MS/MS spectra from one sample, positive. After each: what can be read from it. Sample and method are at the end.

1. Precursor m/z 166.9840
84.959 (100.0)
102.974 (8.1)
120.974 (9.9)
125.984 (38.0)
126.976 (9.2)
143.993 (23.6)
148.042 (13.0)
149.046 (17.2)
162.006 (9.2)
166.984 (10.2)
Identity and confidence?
Likely inorganic or metal-containing ion. RT 0.7 min.

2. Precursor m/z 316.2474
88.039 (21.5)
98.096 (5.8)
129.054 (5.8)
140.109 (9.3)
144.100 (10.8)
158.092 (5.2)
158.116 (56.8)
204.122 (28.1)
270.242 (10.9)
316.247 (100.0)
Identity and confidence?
Tentative composition C17H34NO4+. A better scan would help confirm this. RT 3.0 min.

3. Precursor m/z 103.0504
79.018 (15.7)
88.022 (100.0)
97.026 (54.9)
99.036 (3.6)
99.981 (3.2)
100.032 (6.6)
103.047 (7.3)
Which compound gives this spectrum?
Tentative composition C3H7N2O2+. Some main peaks are unassigned, so the spectrum may be mixed. RT 7.5 min.

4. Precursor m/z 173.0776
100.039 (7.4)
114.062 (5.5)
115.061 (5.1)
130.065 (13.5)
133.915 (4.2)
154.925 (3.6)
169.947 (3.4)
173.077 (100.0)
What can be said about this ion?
Unknown. RT 12.1 min.

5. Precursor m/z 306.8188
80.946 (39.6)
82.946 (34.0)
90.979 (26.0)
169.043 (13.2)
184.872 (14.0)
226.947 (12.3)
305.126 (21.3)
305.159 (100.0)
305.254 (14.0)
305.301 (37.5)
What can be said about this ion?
Likely inorganic or metal-containing ion. A better scan would help confirm this. RT 12.8 min.

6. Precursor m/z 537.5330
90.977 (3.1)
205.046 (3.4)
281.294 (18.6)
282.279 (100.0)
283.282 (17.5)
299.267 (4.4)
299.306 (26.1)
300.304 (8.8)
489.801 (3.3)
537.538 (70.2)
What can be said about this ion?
[M+H]+ of C34H68N2O2; a weak lead is N-[2-(hexadecanoylamino)ethyl]hexadecanamide, CCCCCCCCCCCCCCCC(=O)NCCNC(=O)CCCCCCCCCCCCCCC or something close to it. A better scan would help confirm this. RT 12.9 min.
Structure candidates for C34H68N2O2 [M+H]+, most likely first: 0.64 N-[2-(hexadecanoylamino)ethyl]hexadecanamide, CCCCCCCCCCCCCCCC(=O)NCCNC(=O)CCCCCCCCCCCCCCC | 0.36 something else

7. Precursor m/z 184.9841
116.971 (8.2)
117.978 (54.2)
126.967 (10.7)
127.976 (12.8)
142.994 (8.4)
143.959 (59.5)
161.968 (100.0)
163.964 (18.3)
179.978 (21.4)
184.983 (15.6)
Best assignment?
Likely inorganic or metal-containing ion. RT 13.5 min.

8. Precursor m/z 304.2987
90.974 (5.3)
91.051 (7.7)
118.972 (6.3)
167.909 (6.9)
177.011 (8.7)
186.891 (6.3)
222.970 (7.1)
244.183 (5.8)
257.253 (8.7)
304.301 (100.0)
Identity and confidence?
Tentative composition C21H38N+. A better scan would help confirm this. RT 13.7 min.

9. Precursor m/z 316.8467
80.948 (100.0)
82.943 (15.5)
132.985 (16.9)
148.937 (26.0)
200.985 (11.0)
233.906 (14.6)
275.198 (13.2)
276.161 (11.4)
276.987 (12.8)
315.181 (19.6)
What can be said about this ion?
Likely inorganic or metal-containing ion. A better scan would help confirm this. RT 14.2 min.

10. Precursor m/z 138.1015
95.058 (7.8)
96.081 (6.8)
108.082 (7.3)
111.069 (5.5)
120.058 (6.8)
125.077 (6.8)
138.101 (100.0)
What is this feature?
Tentative composition C7H12N3+. A better scan would help confirm this. RT 14.7 min.

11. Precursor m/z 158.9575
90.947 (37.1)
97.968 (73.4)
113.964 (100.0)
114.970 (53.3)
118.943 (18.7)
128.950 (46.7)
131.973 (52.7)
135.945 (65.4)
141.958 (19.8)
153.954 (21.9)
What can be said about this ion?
Likely inorganic or metal-containing ion. RT 15.0 min.

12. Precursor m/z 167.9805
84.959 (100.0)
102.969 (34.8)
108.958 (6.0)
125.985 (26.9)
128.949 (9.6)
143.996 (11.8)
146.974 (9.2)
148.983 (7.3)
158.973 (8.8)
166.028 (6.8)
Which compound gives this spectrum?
Likely inorganic or metal-containing ion. RT 15.0 min.

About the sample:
Source: Mus musculus
Mass spectrometer: Bruker impact HD (Q-TOF)
Preparation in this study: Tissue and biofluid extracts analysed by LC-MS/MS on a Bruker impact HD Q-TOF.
Time: embryonic day 17.5
Title: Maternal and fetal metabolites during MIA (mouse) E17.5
